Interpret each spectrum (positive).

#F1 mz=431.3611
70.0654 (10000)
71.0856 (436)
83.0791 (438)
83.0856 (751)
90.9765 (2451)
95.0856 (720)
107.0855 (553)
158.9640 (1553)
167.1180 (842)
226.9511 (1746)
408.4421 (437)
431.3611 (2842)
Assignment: By mass alone: 167.1180 C9H15N2O+, 107.0855 C8H11+, 95.0856 C7H11+, 83.0856 C6H11+, 70.0654 C4H8N+. Commonly read as 70.0654 (proline immonium), though other structures fit. Observed at 8.1 min.

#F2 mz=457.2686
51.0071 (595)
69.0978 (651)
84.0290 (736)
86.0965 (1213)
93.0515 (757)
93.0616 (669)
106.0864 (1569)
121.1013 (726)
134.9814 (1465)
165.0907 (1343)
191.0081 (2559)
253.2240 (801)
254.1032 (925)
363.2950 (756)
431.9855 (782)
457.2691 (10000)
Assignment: By mass alone: 121.1013 C9H13+, 106.0864 C4H12NO2+, 86.0965 C5H12N+. Commonly read as 86.0965 (leucine or isoleucine immonium), though other structures fit. Observed at 7.5 min.

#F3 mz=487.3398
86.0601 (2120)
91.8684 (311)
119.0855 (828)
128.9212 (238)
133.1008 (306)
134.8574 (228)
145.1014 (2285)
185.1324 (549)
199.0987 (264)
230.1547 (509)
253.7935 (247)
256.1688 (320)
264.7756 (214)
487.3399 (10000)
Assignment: By mass alone: 145.1014 C11H13+, 133.1008 C10H13+, 119.0855 C9H11+, 86.0601 C4H8NO+. Observed at 6.8 min.

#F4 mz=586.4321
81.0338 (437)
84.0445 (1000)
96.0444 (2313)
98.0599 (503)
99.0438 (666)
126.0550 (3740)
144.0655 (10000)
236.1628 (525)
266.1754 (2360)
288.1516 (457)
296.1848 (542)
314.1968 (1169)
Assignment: Ion formula probably C32H60NO8+. Estimated probability 0.80. Observed at 7.7 min.
Annotated peaks: 81.0338 = C5H5O+; 84.0445 = C4H6NO+; 96.0444 = C5H6NO+; 98.0599 = C5H8NO+; 99.0438 = C5H7O2+; 126.0550 = C6H8NO2+; 144.0655 = C6H10NO3+; 266.1754 = C15H24NO3+; 296.1848 = C16H26NO4+; 314.1968 = C16H28NO5+

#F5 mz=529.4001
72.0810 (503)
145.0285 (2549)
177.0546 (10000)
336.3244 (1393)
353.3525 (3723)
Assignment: Tentative formulas, best first: C32H53N2O4+ (score 0.87, explains 69%). Under C32H53N2O4+: peaks explained: 353.3525 C22H45N2O+, 177.0546 C10H9O3+, 145.0285 C9H5O2+, 72.0810 C4H10N+. Observed at 7.7 min.

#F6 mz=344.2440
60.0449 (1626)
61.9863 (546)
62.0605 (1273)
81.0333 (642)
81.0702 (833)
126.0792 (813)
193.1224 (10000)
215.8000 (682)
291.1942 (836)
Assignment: Ion formula probably C18H34NO5+. A better scan would help confirm this. Some main peaks are unassigned, so the spectrum may be mixed. Observed at 6.0 min.

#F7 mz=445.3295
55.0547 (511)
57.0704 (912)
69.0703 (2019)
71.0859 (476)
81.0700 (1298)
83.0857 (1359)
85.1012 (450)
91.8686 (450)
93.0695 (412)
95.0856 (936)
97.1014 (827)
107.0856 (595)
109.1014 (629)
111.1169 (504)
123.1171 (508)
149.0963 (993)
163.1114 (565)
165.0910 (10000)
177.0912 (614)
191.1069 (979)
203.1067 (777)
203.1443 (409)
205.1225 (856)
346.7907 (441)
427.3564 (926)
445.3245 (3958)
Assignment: Ion formula probably C28H45O4+. A better scan would help confirm this. Estimated probability 0.80. Observed at 8.3 min.
Annotated peaks: 55.0547 = C4H7+; 57.0704 = C4H9+; 69.0703 = C5H9+; 71.0859 = C5H11+; 81.0700 = C6H9+; 83.0857 = C6H11+; 85.1012 = C6H13+; 93.0695 = C7H9+; 95.0856 = C7H11+; 97.1014 = C7H13+; 107.0856 = C8H11+; 109.1014 = C8H13+; 111.1169 = C8H15+; 123.1171 = C9H15+; 149.0963 = C10H13O+; 163.1114 = C11H15O+; 165.0910 = C10H13O2+; 177.0912 = C11H13O2+; 191.1069 = C12H15O2+; 203.1067 = C13H15O2+; 205.1225 = C13H17O2+

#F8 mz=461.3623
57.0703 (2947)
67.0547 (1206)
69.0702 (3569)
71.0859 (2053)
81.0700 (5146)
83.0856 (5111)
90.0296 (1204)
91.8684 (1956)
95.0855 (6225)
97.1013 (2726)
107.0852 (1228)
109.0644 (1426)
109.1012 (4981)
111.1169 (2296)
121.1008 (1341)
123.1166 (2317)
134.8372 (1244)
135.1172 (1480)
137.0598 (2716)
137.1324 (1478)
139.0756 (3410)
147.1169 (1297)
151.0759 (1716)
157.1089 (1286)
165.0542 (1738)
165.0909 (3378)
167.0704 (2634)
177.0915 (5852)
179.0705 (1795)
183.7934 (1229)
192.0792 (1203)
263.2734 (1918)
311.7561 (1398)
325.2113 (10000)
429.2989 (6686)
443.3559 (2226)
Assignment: Ion formula probably C29H49O4+. Estimated probability 0.78. Observed at 8.0 min.
Annotated peaks: 57.0703 = C4H9+; 67.0547 = C5H7+; 69.0702 = C5H9+; 71.0859 = C5H11+; 81.0700 = C6H9+; 83.0856 = C6H11+; 95.0855 = C7H11+; 97.1013 = C7H13+; 107.0852 = C8H11+; 109.0644 = C7H9O+; 109.1012 = C8H13+; 111.1169 = C8H15+; 121.1008 = C9H13+; 123.1166 = C9H15+; 135.1172 = C10H15+; 137.0598 = C8H9O2+; 137.1324 = C10H17+; 139.0756 = C8H11O2+; 147.1169 = C11H15+; 151.0759 = C9H11O2+; 165.0542 = C9H9O3+; 165.0909 = C10H13O2+; 167.0704 = C9H11O3+; 177.0915 = C11H13O2+; 179.0705 = C10H11O3+; 263.2734 = C19H35+

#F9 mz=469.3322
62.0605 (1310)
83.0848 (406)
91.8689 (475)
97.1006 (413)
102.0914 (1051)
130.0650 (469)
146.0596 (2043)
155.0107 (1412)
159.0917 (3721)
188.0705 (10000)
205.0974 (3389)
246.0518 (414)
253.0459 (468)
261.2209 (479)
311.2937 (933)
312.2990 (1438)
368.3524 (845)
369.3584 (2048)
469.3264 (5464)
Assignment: By mass alone: 159.0917 C10H11N2+, 146.0596 C9H8NO+, 102.0914 C5H12NO+, 62.0605 C2H8NO+. Commonly read as 159.0917 (tryptophan immonium), though other structures fit. Observed at 8.1 min.

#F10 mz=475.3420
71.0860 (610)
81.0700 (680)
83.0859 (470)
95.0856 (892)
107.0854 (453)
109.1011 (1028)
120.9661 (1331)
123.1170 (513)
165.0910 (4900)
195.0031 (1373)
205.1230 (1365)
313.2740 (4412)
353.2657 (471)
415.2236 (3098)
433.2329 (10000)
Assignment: Ion formula probably C29H47O5+. Some main peaks are unassigned, so the spectrum may be mixed. Observed at 6.2 min.

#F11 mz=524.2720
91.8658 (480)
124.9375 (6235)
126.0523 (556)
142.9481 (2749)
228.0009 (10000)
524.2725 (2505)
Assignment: Tentative formulas, best first: C24H48NO5P2S+ (score 0.14, explains 69%). Observed at 6.1 min.

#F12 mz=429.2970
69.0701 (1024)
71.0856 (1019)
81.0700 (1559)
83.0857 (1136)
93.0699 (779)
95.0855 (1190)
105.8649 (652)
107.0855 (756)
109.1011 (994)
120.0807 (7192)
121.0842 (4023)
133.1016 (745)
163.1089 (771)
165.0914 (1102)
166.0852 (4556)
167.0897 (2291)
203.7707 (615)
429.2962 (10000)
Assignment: By mass alone: 165.0914 C10H13O2+, 133.1016 C10H13+, 120.0807 C8H10N+, 109.1011 C8H13+, 107.0855 C8H11+, 95.0855 C7H11+, 93.0699 C7H9+, 83.0857 C6H11+, 81.0700 C6H9+, 71.0856 C5H11+, 69.0701 C5H9+. Commonly read as 120.0807 (phenylalanine immonium), though other structures fit. Observed at 7.9 min.

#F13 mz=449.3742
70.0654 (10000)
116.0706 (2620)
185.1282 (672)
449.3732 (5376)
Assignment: Ion formula probably C27H49N2O3+. Likely class: Carboxylic acids and derivatives. Estimated probability 0.73. Observed at 7.4 min.
Annotated peaks: 70.0654 = C4H8N+; 116.0706 = C5H10NO2+; 185.1282 = C9H17N2O2+; 449.3732 = C27H49N2O3+ precursor

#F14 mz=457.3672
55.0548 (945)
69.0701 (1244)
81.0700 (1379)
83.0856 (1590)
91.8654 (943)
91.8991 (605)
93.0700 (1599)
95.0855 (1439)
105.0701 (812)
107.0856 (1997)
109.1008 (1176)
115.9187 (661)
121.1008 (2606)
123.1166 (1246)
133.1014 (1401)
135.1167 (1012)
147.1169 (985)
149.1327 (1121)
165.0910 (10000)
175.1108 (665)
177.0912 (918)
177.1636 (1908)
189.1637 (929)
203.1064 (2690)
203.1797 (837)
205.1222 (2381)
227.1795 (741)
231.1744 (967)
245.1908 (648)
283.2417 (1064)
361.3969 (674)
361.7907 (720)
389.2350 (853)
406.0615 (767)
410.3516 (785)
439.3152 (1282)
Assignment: Likely formula C30H48O3 ([M+H]+, ion C30H49O3+). Likely class: Prenol lipids. Estimated probability 0.84. Observed at 7.8 min.
Annotated peaks: 55.0548 = C4H7+; 69.0701 = C5H9+; 81.0700 = C6H9+; 83.0856 = C6H11+; 93.0700 = C7H9+; 95.0855 = C7H11+; 105.0701 = C8H9+; 107.0856 = C8H11+; 109.1008 = C8H13+; 121.1008 = C9H13+; 123.1166 = C9H15+; 133.1014 = C10H13+; 135.1167 = C10H15+; 147.1169 = C11H15+; 149.1327 = C11H17+; 165.0910 = C10H13O2+; 175.1108 = C12H15O+; 177.0912 = C11H13O2+; 177.1636 = C13H21+; 189.1637 = C14H21+; 203.1064 = C13H15O2+; 203.1797 = C15H23+; 205.1222 = C13H17O2+; 227.1795 = C17H23+; 231.1744 = C16H23O+; 245.1908 = C17H25O+; 283.2417 = C21H31+
Chance of each structure for C30H48O3 [M+H]+: Oleanolic acid, CC1(C)CCC2(C(=O)O)CCC3(C)C(=CCC4C5(C)CCC(O)C(C)(C)C5CCC43C)C2C1 20%; CCC(C)=CCCC(C)=CCCC(C)=CCCC(C)(O)CCc1c(C)c(O)c(C)c(C)c1O 8%; Beta-Boswellic acid, CC1CCC2(C)CCC3(C)C(=CCC4C5(C)CCC(O)C(C)(C(=O)O)C5CCC43C)C2C1C 8%; Katonic acid, CC1(C(=O)O)CCC2(C)CCC3(C)C(=CCC4C5(C)CCC(O)C(C)(C)C5CCC43C)C2C1 7%; Ursolic acid, CC1CCC2(C(=O)O)CCC3(C)C(=CCC4C5(C)CCC(O)C(C)(C)C5CCC43C)C2C1C 4%; other 53%

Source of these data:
Source given for the study: environmental samples
MS platform: Q Exactive
Study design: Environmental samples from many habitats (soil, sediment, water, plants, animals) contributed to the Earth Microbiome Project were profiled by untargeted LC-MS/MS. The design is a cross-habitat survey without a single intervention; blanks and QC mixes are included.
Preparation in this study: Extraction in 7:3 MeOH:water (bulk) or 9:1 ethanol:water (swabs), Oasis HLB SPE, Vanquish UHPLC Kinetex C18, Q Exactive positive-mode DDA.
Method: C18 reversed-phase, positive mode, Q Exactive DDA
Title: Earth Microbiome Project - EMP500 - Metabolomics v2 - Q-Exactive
